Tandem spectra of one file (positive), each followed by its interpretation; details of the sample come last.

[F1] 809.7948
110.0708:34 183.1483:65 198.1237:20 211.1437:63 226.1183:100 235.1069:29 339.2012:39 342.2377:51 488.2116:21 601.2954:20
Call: Small ions: 110.0708 C5H8N3+. Often a marker: 110.0708 (histidine immonium); isomers are possible. Observed at 290 s.

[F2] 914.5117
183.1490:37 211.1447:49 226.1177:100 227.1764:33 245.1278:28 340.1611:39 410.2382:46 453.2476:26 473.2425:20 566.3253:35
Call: No annotation. Observed at 311 s.

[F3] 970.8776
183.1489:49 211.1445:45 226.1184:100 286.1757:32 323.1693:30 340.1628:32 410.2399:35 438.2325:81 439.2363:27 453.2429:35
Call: Ion formula probably C62H116NO6+. Some main peaks are unassigned, so the spectrum may be mixed. Observed at 313 s.

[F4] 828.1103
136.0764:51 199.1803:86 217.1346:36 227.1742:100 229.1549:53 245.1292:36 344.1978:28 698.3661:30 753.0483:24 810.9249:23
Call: Small ions: 136.0764 C8H10NO+. Often a marker: 136.0764 (tyrosine immonium); isomers are possible. Observed at 322 s.

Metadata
Source: Homo sapiens
Mass spectrometer: maXis
Material: breast milk
Clinical group: healthy
Method: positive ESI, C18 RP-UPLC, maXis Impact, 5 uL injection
Extract: methanol-water (4:1)
Keywords: breast milk, GNPS, SEED CMI
